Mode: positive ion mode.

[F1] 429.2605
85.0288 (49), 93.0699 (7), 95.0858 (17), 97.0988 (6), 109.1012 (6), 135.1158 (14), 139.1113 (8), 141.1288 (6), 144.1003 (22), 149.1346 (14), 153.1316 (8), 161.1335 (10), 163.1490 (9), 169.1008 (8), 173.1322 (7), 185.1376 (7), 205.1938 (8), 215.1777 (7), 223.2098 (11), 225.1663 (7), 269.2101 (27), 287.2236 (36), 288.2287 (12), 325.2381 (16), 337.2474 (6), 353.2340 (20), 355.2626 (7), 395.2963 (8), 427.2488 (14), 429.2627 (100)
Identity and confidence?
Tentative composition C24H38NaO5+. This scan alone may not settle the call. Eluted at 5.4 min.

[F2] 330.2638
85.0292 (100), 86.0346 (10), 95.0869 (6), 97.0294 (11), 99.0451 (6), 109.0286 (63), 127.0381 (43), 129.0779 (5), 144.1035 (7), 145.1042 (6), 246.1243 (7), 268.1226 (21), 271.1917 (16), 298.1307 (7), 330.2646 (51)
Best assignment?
Tentative composition C18H36NO4+. This scan alone may not settle the call. Estimated probability 0.90. Eluted at 5.4 min.
Annotated peaks: 85.0292 C4H5O2+; 97.0294 C5H5O2+; 109.0286 C6H5O2+; 127.0381 C6H7O3+; 330.2646 precursor

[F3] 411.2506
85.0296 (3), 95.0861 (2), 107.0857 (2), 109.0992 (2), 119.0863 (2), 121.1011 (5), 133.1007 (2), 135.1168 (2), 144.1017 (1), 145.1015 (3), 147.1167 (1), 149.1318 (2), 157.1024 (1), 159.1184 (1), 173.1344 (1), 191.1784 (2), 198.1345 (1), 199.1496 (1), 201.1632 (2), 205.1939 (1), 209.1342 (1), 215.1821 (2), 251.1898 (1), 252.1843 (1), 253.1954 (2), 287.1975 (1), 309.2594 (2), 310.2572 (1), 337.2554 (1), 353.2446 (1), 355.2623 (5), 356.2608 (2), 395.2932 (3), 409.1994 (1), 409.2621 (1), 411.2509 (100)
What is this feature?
C24H36NaO4+; most likely C24H36O4 as [M+Na]+. No structure assigned. Estimated probability 0.73. Eluted at 6.1 min.
Possible structures for C24H36O4 [M+Na]+ (probability): 7alpha-hydroxy-3-oxochol-4-en-24-oate, CC(CCC(=O)O)C1CCC2C3C(O)CC4=CC(=O)CCC4(C)C3CCC12C: 9%; 3beta-Hydroxy-7-oxochol-5-en-24-oic Acid, CC(CCC(=O)O)C1CCC2C3C(=O)C=C4CC(O)CCC4(C)C3CCC12C: 6%; 12beta-Hydroxy-3-oxochol-4-en-24-oic Acid, CC(CCC(=O)O)C1CCC2C3CCC4=CC(=O)CCC4(C)C3CC(O)C12C: 4%; other: 81%
Annotated peaks: 95.0861 C7H11+; 107.0857 C8H11+; 119.0863 C9H11+; 121.1011 C9H13+; 133.1007 C10H13+; 135.1168 C10H15+; 145.1015 C11H13+; 147.1167 C11H15+; 149.1318 C11H17+; 191.1784 C14H23+; 201.1632 C15H21+; 253.1954 C19H25+; 287.1975 C17H28NaO2+; 353.2446 C22H34NaO2+; 411.2509 precursor

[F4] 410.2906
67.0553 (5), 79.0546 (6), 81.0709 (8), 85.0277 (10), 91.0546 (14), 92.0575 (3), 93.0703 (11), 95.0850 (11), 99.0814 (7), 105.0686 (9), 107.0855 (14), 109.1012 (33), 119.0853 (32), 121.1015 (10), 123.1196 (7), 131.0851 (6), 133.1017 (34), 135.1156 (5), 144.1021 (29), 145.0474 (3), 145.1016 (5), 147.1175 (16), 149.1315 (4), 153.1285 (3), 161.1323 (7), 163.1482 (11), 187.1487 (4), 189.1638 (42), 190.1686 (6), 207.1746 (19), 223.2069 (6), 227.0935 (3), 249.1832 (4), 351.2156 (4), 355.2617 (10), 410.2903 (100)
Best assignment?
C23H40NO5+; most likely C23H39NO5 as [M+H]+. No structure assigned. Estimated probability 0.79. Eluted at 5.7 min.
Annotated peaks: 79.0546 C6H7+; 85.0277 C4H5O2+; 91.0546 C7H7+; 93.0703 C7H9+; 95.0850 C7H11+; 99.0814 C6H11O+; 107.0855 C8H11+; 109.1012 C8H13+; 119.0853 C9H11+; 121.1015 C9H13+; 131.0851 C10H11+; 133.1017 C10H13+; 144.1021 C7H14NO2+; 145.1016 C11H13+; 147.1175 C11H15+; 149.1315 C11H17+; 161.1323 C12H17+; 163.1482 C12H19+; 187.1487 C14H19+; 189.1638 C14H21+; 207.1746 C14H23O+; 351.2156 C20H31O5+; 410.2903 precursor

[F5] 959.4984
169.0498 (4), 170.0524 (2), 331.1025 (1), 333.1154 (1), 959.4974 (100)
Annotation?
C49H76NaO17+; most likely C49H76O17 as [M+Na]+. No structure assigned. Another ion of the same compound would help confirm this. Estimated probability 0.89. Eluted at 6.9 min.
Annotated peaks: 169.0498 C8H9O4+; 331.1025 C14H19O9+; 333.1154 C12H22NaO9+; 959.4974 precursor

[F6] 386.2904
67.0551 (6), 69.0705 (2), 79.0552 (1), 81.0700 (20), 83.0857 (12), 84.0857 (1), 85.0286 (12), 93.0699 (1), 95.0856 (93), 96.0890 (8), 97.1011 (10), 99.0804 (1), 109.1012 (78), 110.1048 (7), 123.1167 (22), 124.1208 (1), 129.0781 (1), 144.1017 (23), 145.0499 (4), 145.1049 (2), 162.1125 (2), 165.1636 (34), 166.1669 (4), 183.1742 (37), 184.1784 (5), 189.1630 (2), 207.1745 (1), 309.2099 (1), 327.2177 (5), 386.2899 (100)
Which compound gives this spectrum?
C21H40NO5+; most likely C21H39NO5 as [M+H]+. No structure assigned. Estimated probability 0.85. Eluted at 5.6 min.
Annotated peaks: 67.0551 C5H7+; 81.0700 C6H9+; 83.0857 C6H11+; 85.0286 C4H5O2+; 95.0856 C7H11+; 97.1011 C7H13+; 109.1012 C8H13+; 123.1167 C9H15+; 144.1017 C7H14NO2+; 145.0499 C6H9O4+; 165.1636 C12H21+; 183.1742 C12H23O+; 386.2899 precursor

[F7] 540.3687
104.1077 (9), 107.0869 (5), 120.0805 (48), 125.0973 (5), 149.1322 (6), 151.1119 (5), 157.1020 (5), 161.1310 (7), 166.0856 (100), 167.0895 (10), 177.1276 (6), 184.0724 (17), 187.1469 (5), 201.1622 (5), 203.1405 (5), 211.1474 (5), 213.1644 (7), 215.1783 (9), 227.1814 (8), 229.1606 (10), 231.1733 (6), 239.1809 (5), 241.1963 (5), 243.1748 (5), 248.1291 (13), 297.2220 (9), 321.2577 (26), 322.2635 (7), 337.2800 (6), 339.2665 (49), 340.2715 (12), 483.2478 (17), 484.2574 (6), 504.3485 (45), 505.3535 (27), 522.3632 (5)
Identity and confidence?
[M+H]+ of C33H49NO5, probably Phe-DCA, CC(CCC(=O)NC(Cc1ccccc1)C(=O)O)C1CCC2C3CCC4CC(O)CCC4(C)C3CC(O)C12C. Estimated probability 0.71. Eluted at 6.6 min.
Possible structures for C33H49NO5 [M+H]+ (probability): Phe-DCA, CC(CCC(=O)NC(Cc1ccccc1)C(=O)O)C1CCC2C3CCC4CC(O)CCC4(C)C3CC(O)C12C: 71%; Phenylalanine conjugated chenodeoxycholic acid, CC(CCC(=O)NC(Cc1ccccc1)C(=O)O)C1CCC2C3C(O)CC4CC(O)CCC4(C)C3CCC12C: 4%; other: 25%
Annotated peaks: 104.1077 C5H14NO+; 120.0805 C8H10N+ phenylalanine immonium; 149.1322 C11H17+; 151.1119 C10H15O+; 157.1020 C12H13+; 166.0856 C9H12NO2+ from *NC(Cc1ccccc1)C(=O)O; 177.1276 C12H17O+; 184.0724 C9H12O4+•; 211.1474 C16H19+; 213.1644 C16H21+; 231.1733 C16H23O+; 243.1748 C17H23O+; 297.2220 C21H29O+; 321.2577 C24H33+; 504.3485 C33H46NO3+; 505.3535 C33H47NO3+•

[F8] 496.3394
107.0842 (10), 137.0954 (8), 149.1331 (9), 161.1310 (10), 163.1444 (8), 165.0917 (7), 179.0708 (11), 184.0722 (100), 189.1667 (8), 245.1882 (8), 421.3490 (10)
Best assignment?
Tentative composition C24H51NO7P+. Estimated probability 0.72. Eluted at 6.7 min.
Annotated peaks: 137.0954 C9H13O+; 149.1331 C11H17+; 165.0917 C10H13O2+; 179.0708 C10H11O3+; 184.0722 C9H12O4+•

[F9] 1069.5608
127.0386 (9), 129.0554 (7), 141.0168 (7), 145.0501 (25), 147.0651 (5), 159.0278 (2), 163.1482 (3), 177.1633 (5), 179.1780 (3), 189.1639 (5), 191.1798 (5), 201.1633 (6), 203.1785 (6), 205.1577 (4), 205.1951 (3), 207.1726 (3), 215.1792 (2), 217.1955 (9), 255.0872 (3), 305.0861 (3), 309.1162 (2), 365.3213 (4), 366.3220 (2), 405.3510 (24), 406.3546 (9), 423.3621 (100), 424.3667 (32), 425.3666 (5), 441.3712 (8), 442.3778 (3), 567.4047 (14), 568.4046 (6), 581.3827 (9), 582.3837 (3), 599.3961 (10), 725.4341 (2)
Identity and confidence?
Likely Soyasaponin bg, CC1=C(O)C(=O)CC(OC2CC(C)(C)CC3C4=CCC5C6(C)CCC(OC7OC(C(=O)O)C(O)C(O)C7OC7OC(CO)C(O)C(O)C7OC7OC(C)C(O)C(O)C7O)C(C)(CO)C6CCC5(C)C4(C)CCC23C)O1 or a close isomer (C54H84O21, [M+H]+). Estimated probability 0.72. Eluted at 5.9 min.
Possible structures for C54H84O21 [M+H]+ (probability): Soyasaponin bg, CC1=C(O)C(=O)CC(OC2CC(C)(C)CC3C4=CCC5C6(C)CCC(OC7OC(C(=O)O)C(O)C(O)C7OC7OC(CO)C(O)C(O)C7OC7OC(C)C(O)C(O)C7O)C(C)(CO)C6CCC5(C)C4(C)CCC23C)O1: 72%; other: 28%
Annotated peaks: 127.0386 C6H7O3+; 129.0554 C6H9O3+; 145.0501 C6H9O4+; 147.0651 C6H11O4+; 177.1633 C13H21+; 189.1639 C14H21+; 191.1798 C14H23+; 201.1633 C15H21+; 203.1785 C15H23+; 217.1955 C16H25+; 405.3510 C30H45+; 423.3621 C30H47O+; 441.3712 C30H49O2+

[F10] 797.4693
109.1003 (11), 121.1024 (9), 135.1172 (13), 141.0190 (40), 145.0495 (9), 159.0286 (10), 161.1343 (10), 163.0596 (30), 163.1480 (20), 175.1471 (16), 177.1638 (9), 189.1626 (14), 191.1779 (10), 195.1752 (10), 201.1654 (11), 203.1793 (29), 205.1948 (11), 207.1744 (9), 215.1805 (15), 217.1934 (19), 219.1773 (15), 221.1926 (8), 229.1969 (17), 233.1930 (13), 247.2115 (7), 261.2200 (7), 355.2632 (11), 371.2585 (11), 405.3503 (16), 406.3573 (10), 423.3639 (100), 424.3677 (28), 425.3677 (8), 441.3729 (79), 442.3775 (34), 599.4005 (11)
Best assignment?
The ion is C42H69O14+. Estimated probability 1.00. Eluted at 5.7 min.
Annotated peaks: 109.1003 C8H13+; 135.1172 C10H15+; 141.0190 C6H5O4+; 145.0495 C6H9O4+; 159.0286 C6H7O5+; 163.0596 C6H11O5+; 163.1480 C12H19+; 175.1471 C13H19+; 177.1638 C13H21+; 195.1752 C13H23O+; 203.1793 C15H23+; 205.1948 C15H25+; 207.1744 C14H23O+; 355.2632 C24H35O2+; 371.2585 C24H35O3+; 405.3503 C30H45+; 441.3729 C30H49O2+; 599.4005 C29H59O12+

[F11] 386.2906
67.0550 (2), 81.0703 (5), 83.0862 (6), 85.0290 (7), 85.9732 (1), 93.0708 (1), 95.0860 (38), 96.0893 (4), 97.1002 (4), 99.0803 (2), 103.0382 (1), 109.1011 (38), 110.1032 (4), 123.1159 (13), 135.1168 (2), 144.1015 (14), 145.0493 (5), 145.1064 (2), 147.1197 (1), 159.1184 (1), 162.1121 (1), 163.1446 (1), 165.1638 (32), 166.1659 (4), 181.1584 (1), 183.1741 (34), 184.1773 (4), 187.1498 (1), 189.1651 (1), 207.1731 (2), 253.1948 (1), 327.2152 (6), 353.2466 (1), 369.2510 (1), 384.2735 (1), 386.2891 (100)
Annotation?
C21H40NO5+; most likely C21H39NO5 as [M+H]+. No structure assigned. Estimated probability 0.85. Eluted at 5.6 min.
Annotated peaks: 67.0550 C5H7+; 81.0703 C6H9+; 83.0862 C6H11+; 85.0290 C4H5O2+; 95.0860 C7H11+; 97.1002 C7H13+; 99.0803 C6H11O+; 109.1011 C8H13+; 123.1159 C9H15+; 135.1168 C10H15+; 144.1015 C7H14NO2+; 145.0493 C6H9O4+; 165.1638 C12H21+; 183.1741 C12H23O+; 386.2891 precursor

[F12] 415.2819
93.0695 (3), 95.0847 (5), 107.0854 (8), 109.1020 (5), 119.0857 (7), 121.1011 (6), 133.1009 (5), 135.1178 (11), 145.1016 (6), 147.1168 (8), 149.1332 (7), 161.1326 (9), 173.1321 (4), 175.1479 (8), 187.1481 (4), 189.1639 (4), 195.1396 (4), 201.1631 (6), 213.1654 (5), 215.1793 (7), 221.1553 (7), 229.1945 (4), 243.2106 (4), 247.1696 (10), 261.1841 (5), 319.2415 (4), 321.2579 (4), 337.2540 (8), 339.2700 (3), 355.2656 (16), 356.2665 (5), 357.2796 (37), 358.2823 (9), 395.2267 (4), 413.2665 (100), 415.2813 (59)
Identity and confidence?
The ion is C24H40NaO4+. Possibly formed in the source. Eluted at 6.3 min.

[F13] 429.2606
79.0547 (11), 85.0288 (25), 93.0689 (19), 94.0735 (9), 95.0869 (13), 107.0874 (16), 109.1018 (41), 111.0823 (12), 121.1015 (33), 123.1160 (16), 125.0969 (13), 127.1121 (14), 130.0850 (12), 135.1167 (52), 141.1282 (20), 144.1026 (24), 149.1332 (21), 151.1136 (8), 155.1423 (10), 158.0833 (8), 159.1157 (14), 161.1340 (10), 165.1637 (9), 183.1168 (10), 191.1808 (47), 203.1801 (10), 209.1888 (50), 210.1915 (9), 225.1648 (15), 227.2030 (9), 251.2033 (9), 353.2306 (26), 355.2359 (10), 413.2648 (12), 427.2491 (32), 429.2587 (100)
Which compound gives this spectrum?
C24H38NaO5+; most likely C24H38O5 as [M+Na]+. No structure assigned. This scan alone may not settle the call. Estimated probability 0.89. Eluted at 5.4 min.
Possible structures for C24H38O5 [M+Na]+ (probability): 3-alpha-7-beta-12-keto, CC(CCC(=O)O)C1CCC2C3C(O)CC4CC(O)CCC4(C)C3CC(=O)C12C: 5%; 3alpha,9alpha-Dihydroxy-11-oxo-5beta-cholan-24-oic Acid, CC(CCC(=O)O)C1CCC2C3CCC4CC(O)CCC4(C)C3(O)C(=O)CC12C: 4%; CC(CCC(=O)O)C1CCC2C3C(O)CC4CC(O)CCC4(C)C3C(=O)CC12C: 3%; other: 88%
Annotated peaks: 79.0547 C6H7+; 85.0288 C4H5O2+; 93.0689 C7H9+; 109.1018 C8H13+; 121.1015 C9H13+; 123.1160 C9H15+; 125.0969 C8H13O+; 127.1121 C8H15O+; 135.1167 C10H15+; 141.1282 C9H17O+; 149.1332 C11H17+; 155.1423 C10H19O+; 165.1637 C12H21+; 183.1168 C14H15+; 203.1801 C15H23+; 353.2306 C18H34NaO5+; 429.2587 precursor

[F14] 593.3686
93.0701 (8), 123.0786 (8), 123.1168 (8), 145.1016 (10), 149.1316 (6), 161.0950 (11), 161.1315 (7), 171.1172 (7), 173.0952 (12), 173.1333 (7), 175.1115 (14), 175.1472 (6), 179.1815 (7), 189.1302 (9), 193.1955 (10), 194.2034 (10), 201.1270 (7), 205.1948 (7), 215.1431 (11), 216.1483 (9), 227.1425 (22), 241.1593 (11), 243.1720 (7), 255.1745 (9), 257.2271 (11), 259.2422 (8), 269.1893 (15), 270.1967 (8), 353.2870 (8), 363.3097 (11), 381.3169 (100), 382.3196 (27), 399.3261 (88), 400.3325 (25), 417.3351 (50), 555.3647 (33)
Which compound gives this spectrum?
Tentative composition C33H53O9+. This scan alone may not settle the call. Estimated probability 0.73. Eluted at 6.3 min.
Annotated peaks: 93.0701 C7H9+; 123.1168 C9H15+; 145.1016 C11H13+; 149.1316 C11H17+; 161.0950 C11H13O+; 161.1315 C12H17+; 171.1172 C13H15+; 173.0952 C12H13O+; 173.1333 C13H17+; 175.1115 C12H15O+; 175.1472 C13H19+; 193.1955 C14H25+; 201.1270 C14H17O+; 205.1948 C15H25+; 215.1431 C15H19O+; 227.1425 C16H19O+; 241.1593 C17H21O+; 255.1745 C18H23O+; 257.2271 C19H29+; 259.2422 C19H31+; 269.1893 C19H25O+; 363.3097 C20H43O5+; 399.3261 C27H43O2+; 400.3325 C27H44O2+•; 417.3351 C27H45O3+

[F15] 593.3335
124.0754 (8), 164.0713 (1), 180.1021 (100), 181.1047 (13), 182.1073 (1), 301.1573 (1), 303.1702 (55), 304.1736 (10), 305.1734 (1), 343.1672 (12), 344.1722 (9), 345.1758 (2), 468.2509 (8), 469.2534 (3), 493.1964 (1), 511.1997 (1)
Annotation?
[M+H]+ of C33H44N4O6; best candidate, uncertain: Urobilinogen, CCC1=C(C)C(Cc2[nH]c(Cc3[nH]c(CC4NC(=O)C(C)=C4CC)c(C)c3CCC(=O)O)c(CCC(=O)O)c2C)NC1=O. Estimated probability 0.65. Eluted at 5.6 min.
Possible structures for C33H44N4O6 [M+H]+ (probability): Urobilinogen, CCC1=C(C)C(Cc2[nH]c(Cc3[nH]c(CC4NC(=O)C(C)=C4CC)c(C)c3CCC(=O)O)c(CCC(=O)O)c2C)NC1=O: 65%; CCC1=C(C)C(Cc2[nH]c(Cc3[nH]c(CC4NC(=O)C(CC)=C4C)c(C)c3CCC(=O)O)c(CCC(=O)O)c2C)NC1=O: 6%; other: 29%
Annotated peaks: 124.0754 C7H10NO+; 180.1021 C10H14NO2+; 303.1702 C17H23N2O3+; 343.1672 C22H21N3O+•

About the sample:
Source: Acinonyx jubatus
Mass spectrometer: maXis
Treatment: original diet (Special Beef)
Method: C18 positive ESI maXis
Health: unhealthy
Material: feces
Data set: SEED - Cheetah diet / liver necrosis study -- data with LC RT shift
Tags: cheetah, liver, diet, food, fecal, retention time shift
